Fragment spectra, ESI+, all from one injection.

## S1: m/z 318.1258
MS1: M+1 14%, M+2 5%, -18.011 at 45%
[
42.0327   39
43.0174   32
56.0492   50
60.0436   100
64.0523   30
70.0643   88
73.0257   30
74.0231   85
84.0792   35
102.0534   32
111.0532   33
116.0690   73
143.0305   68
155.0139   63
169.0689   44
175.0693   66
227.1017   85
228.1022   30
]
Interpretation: Low-mass fragments fit 116.0690 C5H10NO2+, 102.0534 C4H8NO2+, 84.0792 C5H10N+, 74.0231 C2H4NO2+, 70.0643 C4H8N+, 60.0436 C2H6NO+, 56.0492 C3H6N+, 43.0174 C2H3O+, 42.0327 C2H4N+. Commonly read as 84.0792 (lysine or pipecolate immonium), 70.0643 (proline immonium), though other structures fit. It comes off at 2.4 min. Collision energy 20.

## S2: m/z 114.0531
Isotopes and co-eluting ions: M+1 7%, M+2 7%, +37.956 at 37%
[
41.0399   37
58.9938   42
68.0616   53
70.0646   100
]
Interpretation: Tentative composition C5H8NO2+. It comes off at 2.3 min. Collision energy 20.
Peak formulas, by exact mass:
- 41.0399 C3H5+
- 70.0646 C4H8N+
Chance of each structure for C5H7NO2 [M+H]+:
- 3,4-Dihydro-2H-pyrrole-5-carboxylic acid, O=C(O)C1=NCCC1: 0.32
- none of these: 0.68

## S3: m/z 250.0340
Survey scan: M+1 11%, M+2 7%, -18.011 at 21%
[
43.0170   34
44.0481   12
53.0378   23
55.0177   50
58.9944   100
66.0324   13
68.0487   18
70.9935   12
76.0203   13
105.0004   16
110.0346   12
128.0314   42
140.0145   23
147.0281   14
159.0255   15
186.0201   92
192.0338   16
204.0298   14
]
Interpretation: Tentative composition C8H12NO6S+. A better scan would help confirm this. It comes off at 2.3 min. Collision energy 20.
Peak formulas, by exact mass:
- 43.0170 C2H3O+
- 44.0481 C2H6N+
- 53.0378 C4H5+
- 55.0177 C3H3O+
- 58.9944 C2H3S+
- 66.0324 C4H4N+
- 68.0487 C4H6N+
- 70.9935 C3H3S+
- 76.0203 C2H6NS+
- 105.0004 C3H5O2S+
- 140.0145 C6H6NOS+
- 147.0281 C5H7O5+
- 186.0201 C7H8NO3S+
- 192.0338 C6H10NO4S+
- 204.0298 C7H10NO4S+

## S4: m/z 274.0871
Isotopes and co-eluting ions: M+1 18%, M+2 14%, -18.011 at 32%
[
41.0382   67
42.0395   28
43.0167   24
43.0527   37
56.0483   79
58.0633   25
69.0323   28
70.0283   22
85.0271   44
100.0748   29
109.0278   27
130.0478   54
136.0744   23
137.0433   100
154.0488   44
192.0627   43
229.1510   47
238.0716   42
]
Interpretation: Tentative composition C11H16NO7+. A better scan would help confirm this. It comes off at 2.3 min. Collision energy 20.
Peak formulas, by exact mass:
- 41.0382 C3H5+
- 43.0167 C2H3O+
- 43.0527 C3H7+
- 56.0483 C3H6N+
- 58.0633 C3H8N+
- 69.0323 C4H5O+
- 70.0283 C3H4NO+
- 85.0271 C4H5O2+
- 100.0748 C5H10NO+
- 109.0278 C6H5O2+
- 130.0478 C5H8NO3+
- 136.0744 C8H10NO+
- 137.0433 C4H9O5+
- 154.0488 C7H8NO3+
- 192.0627 C10H10NO3+
- 238.0716 C11H12NO5+

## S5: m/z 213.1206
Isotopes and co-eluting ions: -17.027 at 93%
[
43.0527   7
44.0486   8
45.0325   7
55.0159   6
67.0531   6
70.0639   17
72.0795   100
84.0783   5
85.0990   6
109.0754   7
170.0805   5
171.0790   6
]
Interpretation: C10H17N2O3+; most likely C10H16N2O3 as [M+H]+. No structure assigned. It comes off at 2.4 min. Collision energy 20.
Peak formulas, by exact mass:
- 43.0527 C3H7+
- 44.0486 C2H6N+
- 45.0325 C2H5O+
- 55.0159 C3H3O+
- 67.0531 C5H7+
- 70.0639 C4H8N+
- 72.0795 C4H10N+
- 85.0990 C6H13+
- 109.0754 C6H9N2+
- 170.0805 C8H12NO3+

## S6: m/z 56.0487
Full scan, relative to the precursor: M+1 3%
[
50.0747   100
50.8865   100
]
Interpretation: The ion is C3H6N+. Possibly formed in the source. Much of the strong signal is not assigned to this ion. It comes off at 2.3 min. Collision energy 20.

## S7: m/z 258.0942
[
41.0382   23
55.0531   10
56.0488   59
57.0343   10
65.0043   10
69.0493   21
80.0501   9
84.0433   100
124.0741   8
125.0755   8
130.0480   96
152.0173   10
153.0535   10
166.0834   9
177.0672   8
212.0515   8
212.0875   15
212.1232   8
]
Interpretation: Losses from the precursor: CH2O2 to 212.0875. Low-mass fragments fit 80.0501 C5H6N+, 57.0343 C3H5O+, 56.0488 C3H6N+, 55.0531 C4H7+, 41.0382 C3H5+. Tentative formulas, best first: C9H17NNaO6+ (80% of fragment height). It comes off at 2.3 min. Collision energy 20.

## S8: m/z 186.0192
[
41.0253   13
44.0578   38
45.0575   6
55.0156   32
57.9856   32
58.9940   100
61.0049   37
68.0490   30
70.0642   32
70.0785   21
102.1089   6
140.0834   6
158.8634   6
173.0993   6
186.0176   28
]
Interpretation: Tentative composition C7H8NO3S+. Possibly formed in the source. It comes off at 2.5 min. Collision energy 20.
Peak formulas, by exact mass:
- 58.9940 C2H3S+
- 68.0490 C4H6N+
- 70.0642 C4H8N+

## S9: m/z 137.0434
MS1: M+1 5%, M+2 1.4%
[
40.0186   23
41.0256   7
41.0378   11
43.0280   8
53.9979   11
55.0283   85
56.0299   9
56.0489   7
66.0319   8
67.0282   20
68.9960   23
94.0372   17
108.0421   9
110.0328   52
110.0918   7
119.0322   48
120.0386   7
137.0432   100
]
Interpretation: Losses from the precursor: H2O to 119.0322, HCN to 110.0328, HNCO to 94.0372. Low-mass fragments fit 67.0282 C3H3N2+, 55.0283 C2H3N2+, 40.0186 C2H2N+. It comes off at 2.3 min. Collision energy 20.

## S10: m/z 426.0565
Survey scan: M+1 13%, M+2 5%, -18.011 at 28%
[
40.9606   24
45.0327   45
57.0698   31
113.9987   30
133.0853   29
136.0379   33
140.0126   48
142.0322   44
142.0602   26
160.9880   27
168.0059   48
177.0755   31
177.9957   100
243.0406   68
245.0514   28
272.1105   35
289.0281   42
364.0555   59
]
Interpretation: Low-mass fragments fit 57.0698 C4H9+, 45.0327 C2H5O+. It comes off at 2.3 min. Collision energy 20.

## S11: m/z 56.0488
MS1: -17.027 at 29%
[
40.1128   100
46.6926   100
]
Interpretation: The ion is C3H6N+. Possibly formed in the source. Much of the strong signal is not assigned to this ion. It comes off at 2.5 min. Collision energy 20.

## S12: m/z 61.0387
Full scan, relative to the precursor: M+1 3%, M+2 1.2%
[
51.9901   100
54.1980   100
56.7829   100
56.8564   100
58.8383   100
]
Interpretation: The ion is CH5N2O+. A better scan would help confirm this. Much of the strong signal is not assigned to this ion. It comes off at 2.4 min. Collision energy 20.

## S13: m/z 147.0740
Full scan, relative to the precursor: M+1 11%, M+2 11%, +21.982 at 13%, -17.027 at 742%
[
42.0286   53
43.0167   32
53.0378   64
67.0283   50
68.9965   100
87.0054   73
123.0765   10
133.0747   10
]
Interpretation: Tentative composition C5H11N2O3+. A better scan would help confirm this. It comes off at 2.4 min. Collision energy 20.
Peak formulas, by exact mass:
- 43.0167 C2H3O+
- 53.0378 C4H5+
- 67.0283 C3H3N2+
- 68.9965 C3HO2+
- 87.0054 C3H3O3+

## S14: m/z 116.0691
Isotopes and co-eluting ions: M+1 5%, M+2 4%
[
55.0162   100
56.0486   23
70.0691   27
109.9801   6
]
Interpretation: Tentative composition C5H10NO2+. It comes off at 2.4 min. Collision energy 20.
Peak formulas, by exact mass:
- 55.0162 C3H3O+
- 56.0486 C3H6N+
Chance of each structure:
- Tulipalin A, C=C1CCOC1=O as [M+NH4]+: 0.30
- CC(=N)CC(=O)CO as [M+H]+ (in silico): 0.04
- none of these: 0.66

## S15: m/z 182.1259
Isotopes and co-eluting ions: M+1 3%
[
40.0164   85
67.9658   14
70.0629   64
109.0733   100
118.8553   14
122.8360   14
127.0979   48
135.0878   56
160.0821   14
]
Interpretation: Low-mass fragments fit 70.0629 C4H8N+, 40.0164 C2H2N+. Commonly read as 70.0629 (proline immonium), though other structures fit. It comes off at 2.5 min. Collision energy 20.

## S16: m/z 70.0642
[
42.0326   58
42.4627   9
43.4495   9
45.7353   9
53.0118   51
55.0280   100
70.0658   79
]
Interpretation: The ion is C4H8N+. A better scan would help confirm this. It comes off at 2.4 min. Collision energy 20.

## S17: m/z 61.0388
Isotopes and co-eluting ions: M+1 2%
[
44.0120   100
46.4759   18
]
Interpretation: [M+H]+ of CH4N2O; best candidate, uncertain: Urea, NC(N)=O. A better scan would help confirm this. It comes off at 2.4 min. Collision energy 20.
Peak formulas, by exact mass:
- 44.0120 CH2NO+
Chance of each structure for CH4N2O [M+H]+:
- Urea, NC(N)=O: 0.52
- Formylhydrazine, NNC=O: 0.03
- none of these: 0.45

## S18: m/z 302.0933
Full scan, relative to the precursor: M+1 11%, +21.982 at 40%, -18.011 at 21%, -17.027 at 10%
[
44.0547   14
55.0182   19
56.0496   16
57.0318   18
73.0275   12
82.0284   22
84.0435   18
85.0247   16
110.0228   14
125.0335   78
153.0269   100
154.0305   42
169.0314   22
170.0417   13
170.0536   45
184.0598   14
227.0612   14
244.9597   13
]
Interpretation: C11H16N3O7+; most likely C11H15N3O7 as [M+H]+. No structure assigned. A better scan would help confirm this. It comes off at 2.4 min. Collision energy 20.
Peak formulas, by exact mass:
- 55.0182 C3H3O+
- 56.0496 C3H6N+
- 73.0275 C3H5O2+
- 82.0284 C4H4NO+
- 84.0435 C4H6NO+
- 110.0228 C5H4NO2+
- 125.0335 C5H5N2O2+
- 170.0536 C6H8N3O3+
- 184.0598 C8H10NO4+
Chance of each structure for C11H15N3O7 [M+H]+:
- 5-Carbamoylmethyl uridine, NC(=O)Cc1cn(C2OC(CO)C(O)C2O)c(=O)[nH]c1=O: 0.24
- O=CNCc1cn(C2OC(CO)C(O)C2O)c(=O)[nH]c1=O: 0.14
- none of these: 0.62

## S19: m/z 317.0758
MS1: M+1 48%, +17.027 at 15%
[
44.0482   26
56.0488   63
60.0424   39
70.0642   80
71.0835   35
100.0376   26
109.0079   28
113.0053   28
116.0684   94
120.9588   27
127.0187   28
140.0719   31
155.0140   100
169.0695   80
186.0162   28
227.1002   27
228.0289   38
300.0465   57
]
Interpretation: Low-mass fragments fit 116.0684 C5H10NO2+, 71.0835 C5H11+, 70.0642 C4H8N+, 60.0424 C2H6NO+, 56.0488 C3H6N+, 44.0482 C2H6N+. Commonly read as 70.0642 (proline immonium), though other structures fit. It comes off at 2.5 min. Collision energy 20.

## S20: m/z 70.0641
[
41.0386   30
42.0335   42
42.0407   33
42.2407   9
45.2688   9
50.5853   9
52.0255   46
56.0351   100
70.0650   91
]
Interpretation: The ion is C4H8N+. A better scan would help confirm this. It comes off at 2.4 min. Collision energy 20.

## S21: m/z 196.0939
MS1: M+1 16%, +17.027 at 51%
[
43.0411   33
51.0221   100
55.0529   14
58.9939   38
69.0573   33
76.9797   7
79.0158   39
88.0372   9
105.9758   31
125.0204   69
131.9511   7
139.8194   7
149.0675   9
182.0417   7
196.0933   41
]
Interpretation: Tentative composition C10H14NO3+. A better scan would help confirm this. It comes off at 2.5 min. Collision energy 20.
Peak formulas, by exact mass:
- 51.0221 C4H3+
- 55.0529 C4H7+
- 79.0158 C5H3O+
- 88.0372 C3H6NO2+

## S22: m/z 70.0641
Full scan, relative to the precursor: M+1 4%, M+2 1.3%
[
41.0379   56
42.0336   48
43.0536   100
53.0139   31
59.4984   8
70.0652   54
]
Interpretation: The ion is C4H8N+. Possibly formed in the source. It comes off at 2.4 min. Collision energy 20.
Peak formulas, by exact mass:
- 41.0379 C3H5+
- 42.0336 C2H4N+
- 43.0536 C3H7+
- 70.0652 C4H8N+ (precursor)

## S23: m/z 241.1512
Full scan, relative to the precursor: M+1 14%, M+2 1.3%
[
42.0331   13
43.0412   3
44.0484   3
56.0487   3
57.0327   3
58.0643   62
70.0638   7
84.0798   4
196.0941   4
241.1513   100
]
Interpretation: Tentative composition C12H21N2O3+. It comes off at 2.4 min. Collision energy 20.
Peak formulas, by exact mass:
- 42.0331 C2H4N+
- 44.0484 C2H6N+
- 56.0487 C3H6N+
- 57.0327 C3H5O+
- 58.0643 C3H8N+
- 70.0638 C4H8N+
- 84.0798 C5H10N+
- 196.0941 C10H14NO3+
- 241.1513 C12H21N2O3+ (precursor)

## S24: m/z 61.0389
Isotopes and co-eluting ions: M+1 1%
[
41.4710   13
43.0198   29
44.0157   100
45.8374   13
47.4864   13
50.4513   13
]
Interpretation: The ion is CH5N2O+. A better scan would help confirm this. It comes off at 2.4 min. Collision energy 20.

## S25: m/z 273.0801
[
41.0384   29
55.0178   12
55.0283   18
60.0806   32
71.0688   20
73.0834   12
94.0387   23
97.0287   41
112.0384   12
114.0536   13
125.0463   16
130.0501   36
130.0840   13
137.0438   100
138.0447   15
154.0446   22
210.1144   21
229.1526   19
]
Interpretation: Possibly a dimer of the ion at 137.0438. Low-mass fragments fit 60.0806 C3H10N+, 55.0283 C2H3N2+, 55.0178 C3H3O+, 41.0384 C3H5+. Tentative formulas, best first: C9H13N4O6+ (78% of fragment height). It comes off at 2.3 min. Collision energy 20.

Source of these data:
Species: Homo sapiens
Acquired on: Bruker TIMS tof MS
Material: urine
Extract: FASP filtrate
Run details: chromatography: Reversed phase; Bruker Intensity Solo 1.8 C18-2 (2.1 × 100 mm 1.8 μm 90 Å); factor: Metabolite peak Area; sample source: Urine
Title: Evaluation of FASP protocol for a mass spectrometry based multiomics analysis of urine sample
